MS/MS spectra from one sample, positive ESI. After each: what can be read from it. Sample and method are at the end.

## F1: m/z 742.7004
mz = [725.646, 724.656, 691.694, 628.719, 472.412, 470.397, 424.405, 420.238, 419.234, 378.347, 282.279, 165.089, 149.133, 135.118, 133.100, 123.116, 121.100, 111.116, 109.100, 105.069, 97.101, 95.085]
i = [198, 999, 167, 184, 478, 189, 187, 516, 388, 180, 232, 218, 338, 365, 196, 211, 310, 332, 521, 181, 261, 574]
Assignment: Small ions: 123.116 C9H15+, 111.116 C8H15+, 109.100 C8H13+, 105.069 C8H9+, 97.101 C7H13+, 95.085 C7H11+. RT 1491 s.

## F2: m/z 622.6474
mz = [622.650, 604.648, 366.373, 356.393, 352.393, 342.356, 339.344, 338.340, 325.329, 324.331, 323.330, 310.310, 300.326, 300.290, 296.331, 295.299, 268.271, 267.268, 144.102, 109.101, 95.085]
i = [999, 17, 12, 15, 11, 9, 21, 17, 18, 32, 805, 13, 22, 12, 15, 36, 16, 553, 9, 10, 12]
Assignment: Ion formula probably C41H84NO2+. Confidence 0.86. RT 1478 s.
Peak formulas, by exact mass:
267.268 C18H35O+
295.299 C20H39O+
323.330 C22H43O+
622.650 precursor

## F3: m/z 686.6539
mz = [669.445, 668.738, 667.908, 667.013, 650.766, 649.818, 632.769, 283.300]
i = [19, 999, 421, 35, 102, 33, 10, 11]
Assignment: Reads as inorganic or metal-containing ion. A better scan would help confirm this. Confidence 0.77. RT 1485 s.

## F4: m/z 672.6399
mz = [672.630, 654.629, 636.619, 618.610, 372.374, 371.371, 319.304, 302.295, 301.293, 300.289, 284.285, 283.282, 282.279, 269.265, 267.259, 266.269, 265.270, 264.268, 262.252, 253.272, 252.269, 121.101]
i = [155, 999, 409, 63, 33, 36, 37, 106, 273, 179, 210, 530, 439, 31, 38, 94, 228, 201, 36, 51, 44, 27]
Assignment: Ion formula probably C41H84NO5+. The selected precursor is its M+2 isotope peak. RT 1472 s.

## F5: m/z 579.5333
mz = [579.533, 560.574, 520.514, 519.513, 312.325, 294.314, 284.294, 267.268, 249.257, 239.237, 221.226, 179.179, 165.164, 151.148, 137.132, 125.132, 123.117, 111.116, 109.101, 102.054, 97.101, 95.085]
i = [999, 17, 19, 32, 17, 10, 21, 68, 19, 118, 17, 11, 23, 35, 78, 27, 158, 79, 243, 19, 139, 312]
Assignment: Ion formula probably C37H71O4+. RT 1471 s.
Peak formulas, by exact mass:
95.085 C7H11+
97.101 C7H13+
109.101 C8H13+
111.116 C8H15+
123.117 C9H15+
125.132 C9H17+
137.132 C10H17+
151.148 C11H19+
165.164 C12H21+
221.226 C16H29+
239.237 C16H31O+
249.257 C18H33+
267.268 C18H35O+
519.513 C35H67O2+ (C2H4O2 lost)
579.533 precursor

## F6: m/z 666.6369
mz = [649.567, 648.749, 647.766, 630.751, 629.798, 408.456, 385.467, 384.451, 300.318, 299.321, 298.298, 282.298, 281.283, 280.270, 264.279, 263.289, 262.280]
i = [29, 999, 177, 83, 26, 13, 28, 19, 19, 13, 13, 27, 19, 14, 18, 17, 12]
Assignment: Ion formula probably C42H84NO4+. Much of the strong signal is not assigned to this ion. RT 1459 s.

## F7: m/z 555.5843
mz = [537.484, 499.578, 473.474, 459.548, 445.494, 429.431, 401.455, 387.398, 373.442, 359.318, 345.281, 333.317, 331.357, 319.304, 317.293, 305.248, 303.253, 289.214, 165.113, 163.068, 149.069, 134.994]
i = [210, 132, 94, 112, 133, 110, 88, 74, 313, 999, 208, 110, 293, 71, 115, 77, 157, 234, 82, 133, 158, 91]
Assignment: Ion formula C40H75+; adduct and structure open. A better scan would help confirm this. Much of the strong signal is not assigned to this ion. RT 1478 s.

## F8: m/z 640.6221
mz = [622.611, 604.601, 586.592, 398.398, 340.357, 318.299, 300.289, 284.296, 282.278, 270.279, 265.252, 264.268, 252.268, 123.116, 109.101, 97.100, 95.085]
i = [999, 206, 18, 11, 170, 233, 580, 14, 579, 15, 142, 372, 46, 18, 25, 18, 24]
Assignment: Likely the lipid Cer 40:0;O3 (C40H81NO4, [M+H]+). Confidence 0.77. RT 1462 s.
Peak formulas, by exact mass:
252.268 C17H34N+
264.268 C18H34N+
265.252 C18H33O+
282.278 C18H36NO+
300.289 C18H38NO2+
318.299 C18H40NO3+
340.357 C22H46NO+
604.601 C40H78NO2+ (2 H2O lost)
622.611 C40H80NO3+ (H2O lost)

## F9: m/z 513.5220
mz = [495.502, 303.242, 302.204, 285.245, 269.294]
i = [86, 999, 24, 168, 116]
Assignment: Ion formula C33H69O3+; adduct and structure open. A better scan would help confirm this. Much of the strong signal is not assigned to this ion. RT 1468 s.

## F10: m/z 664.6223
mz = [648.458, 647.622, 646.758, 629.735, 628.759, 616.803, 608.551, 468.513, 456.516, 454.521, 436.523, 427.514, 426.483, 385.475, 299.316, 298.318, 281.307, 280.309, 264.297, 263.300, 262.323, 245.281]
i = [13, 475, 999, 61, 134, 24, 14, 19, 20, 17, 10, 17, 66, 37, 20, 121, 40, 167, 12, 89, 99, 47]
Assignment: Ion formula C42H82NO4+; adduct and structure open. A better scan would help confirm this. Much of the strong signal is not assigned to this ion. RT 1461 s.

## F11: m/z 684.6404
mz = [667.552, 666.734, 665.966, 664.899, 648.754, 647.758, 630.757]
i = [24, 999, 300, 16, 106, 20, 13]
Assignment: Reads as inorganic or metal-containing ion. Confidence 0.65. RT 1476 s.

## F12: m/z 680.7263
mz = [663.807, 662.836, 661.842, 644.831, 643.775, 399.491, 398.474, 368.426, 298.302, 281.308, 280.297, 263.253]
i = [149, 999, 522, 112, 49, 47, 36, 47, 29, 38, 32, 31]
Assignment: Reads as inorganic or metal-containing ion. Confidence 0.80. RT 1493 s.

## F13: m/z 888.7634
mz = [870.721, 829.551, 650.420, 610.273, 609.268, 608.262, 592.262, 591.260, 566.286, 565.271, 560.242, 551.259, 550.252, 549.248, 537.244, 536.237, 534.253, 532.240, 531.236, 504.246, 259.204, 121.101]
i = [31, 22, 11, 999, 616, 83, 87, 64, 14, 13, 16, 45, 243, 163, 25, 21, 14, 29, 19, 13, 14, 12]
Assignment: Ion formula probably C55H102NO7+. Much of the strong signal is not assigned to this ion. RT 1483 s.

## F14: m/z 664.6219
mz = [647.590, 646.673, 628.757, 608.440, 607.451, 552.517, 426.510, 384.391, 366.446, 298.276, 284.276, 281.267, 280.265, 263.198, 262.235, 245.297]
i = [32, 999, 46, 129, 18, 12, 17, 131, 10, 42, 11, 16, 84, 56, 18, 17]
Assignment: Ion formula C42H82NO4+; adduct and structure open. A better scan would help confirm this. Much of the strong signal is not assigned to this ion. RT 1491 s.

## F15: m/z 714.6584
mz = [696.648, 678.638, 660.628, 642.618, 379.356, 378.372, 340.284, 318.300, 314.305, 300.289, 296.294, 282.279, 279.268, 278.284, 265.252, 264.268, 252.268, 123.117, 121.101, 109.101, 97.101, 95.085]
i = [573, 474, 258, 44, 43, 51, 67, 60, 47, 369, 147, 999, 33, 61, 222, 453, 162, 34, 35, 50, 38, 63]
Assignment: A weak lead: Cer 43:0;O5, C43H87NO6, [M+H]+. Confidence 0.59. RT 1470 s.
Peak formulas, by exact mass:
95.085 C7H11+
109.101 C8H13+
252.268 C17H34N+
264.268 C18H34N+
265.252 C18H33O+
278.284 C19H36N+
282.279 C18H36NO+
296.294 C19H38NO+
300.289 C18H38NO2+
314.305 C19H40NO2+
318.300 C18H40NO3+
340.284 C20H38NO3+
378.372 C25H48NO+
379.356 C25H47O2+
642.618 C43H80NO2+ (H8O4 lost)
660.628 C43H82NO3+ (3 H2O lost)
678.638 C43H84NO4+ (2 H2O lost)
696.648 C43H86NO5+ (H2O lost)

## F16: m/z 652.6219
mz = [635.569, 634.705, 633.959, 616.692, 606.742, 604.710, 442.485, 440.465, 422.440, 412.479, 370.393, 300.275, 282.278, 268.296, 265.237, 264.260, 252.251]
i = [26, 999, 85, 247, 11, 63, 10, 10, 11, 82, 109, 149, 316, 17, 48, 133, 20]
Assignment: Ion formula probably C41H82NO4+. Much of the strong signal is not assigned to this ion. RT 1464 s.

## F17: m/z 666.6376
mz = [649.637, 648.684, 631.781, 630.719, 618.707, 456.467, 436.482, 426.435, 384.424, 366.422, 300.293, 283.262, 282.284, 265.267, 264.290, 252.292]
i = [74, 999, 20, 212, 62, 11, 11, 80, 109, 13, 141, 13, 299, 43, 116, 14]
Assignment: Ion formula probably C42H84NO4+. Much of the strong signal is not assigned to this ion. RT 1490 s.

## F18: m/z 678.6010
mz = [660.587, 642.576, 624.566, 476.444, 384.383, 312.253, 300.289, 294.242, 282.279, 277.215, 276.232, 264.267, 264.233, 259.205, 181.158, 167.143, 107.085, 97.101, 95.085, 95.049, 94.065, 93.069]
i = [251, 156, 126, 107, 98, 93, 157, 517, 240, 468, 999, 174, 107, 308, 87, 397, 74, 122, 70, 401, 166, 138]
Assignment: Likely formula C42H79NO5 ([M+H]+, ion C42H80NO5+). Confidence 0.77. RT 1465 s.
Peak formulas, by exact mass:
93.069 C7H9+
94.065 C6H8N+
95.049 C6H7O+
95.085 C7H11+
97.101 C7H13+
107.085 C8H11+
167.143 C11H19O+
181.158 C12H21O+
259.205 C18H27O+
276.232 C18H30NO+
277.215 C18H29O2+
282.279 C18H36NO+
294.242 C18H32NO2+
300.289 C18H38NO2+
312.253 C18H34NO3+
384.383 C24H50NO2+
476.444 C31H58NO2+

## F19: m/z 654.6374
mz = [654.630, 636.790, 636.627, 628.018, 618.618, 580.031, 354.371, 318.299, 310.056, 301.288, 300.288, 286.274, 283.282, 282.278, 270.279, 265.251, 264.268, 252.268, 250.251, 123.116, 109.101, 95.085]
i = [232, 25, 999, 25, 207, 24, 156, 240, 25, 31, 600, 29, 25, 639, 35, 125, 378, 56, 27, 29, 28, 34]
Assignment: Likely the lipid Cer 41:0;O3 (C41H83NO4, [M+H]+). Confidence 0.78. RT 1491 s.
Peak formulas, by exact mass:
252.268 C17H34N+
264.268 C18H34N+
265.251 C18H33O+
282.278 C18H36NO+
300.288 C18H38NO2+
318.299 C18H40NO3+
354.371 C23H48NO+
618.618 C41H80NO2+ (2 H2O lost)
636.627 C41H82NO3+ (H2O lost)

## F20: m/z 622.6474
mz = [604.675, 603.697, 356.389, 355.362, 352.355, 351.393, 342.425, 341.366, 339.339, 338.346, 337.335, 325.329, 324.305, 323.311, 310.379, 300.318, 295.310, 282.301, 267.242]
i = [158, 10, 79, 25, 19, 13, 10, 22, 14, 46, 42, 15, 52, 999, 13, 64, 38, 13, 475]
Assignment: Ion formula probably C41H84NO2+. A better scan would help confirm this. Much of the strong signal is not assigned to this ion. RT 1478 s.

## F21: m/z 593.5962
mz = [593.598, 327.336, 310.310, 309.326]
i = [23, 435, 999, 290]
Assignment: Likely CCCCCCCCCCCCCCCCCC(=O)NCCNC(=O)CCCCCCCCCCCCCCCCC or a close isomer (C38H76N2O2, [M+H]+). Confidence 0.75. RT 1462 s.
Structure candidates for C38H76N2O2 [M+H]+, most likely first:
CCCCCCCCCCCCCCCCCC(=O)NCCNC(=O)CCCCCCCCCCCCCCCCC, p=0.75
other, p=0.25
Peak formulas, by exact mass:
309.326 C20H41N2+
310.310 C20H40NO+
327.336 C20H43N2O+
593.598 precursor

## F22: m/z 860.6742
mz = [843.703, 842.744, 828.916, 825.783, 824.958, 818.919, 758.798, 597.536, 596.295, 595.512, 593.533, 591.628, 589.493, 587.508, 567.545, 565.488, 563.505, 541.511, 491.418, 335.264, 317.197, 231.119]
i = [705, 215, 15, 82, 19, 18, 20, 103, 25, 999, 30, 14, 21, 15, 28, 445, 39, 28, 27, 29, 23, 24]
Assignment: Ion formula probably C55H90NO6+. RT 1493 s.

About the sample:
Source given for the study: soil microbial community
Mass spectrometer: LTQ Orbitrap Velos Pro
Method: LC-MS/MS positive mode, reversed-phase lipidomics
Time: 180 min after wet-up
Treatment: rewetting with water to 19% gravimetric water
Material: arid grassland soil
Dataset: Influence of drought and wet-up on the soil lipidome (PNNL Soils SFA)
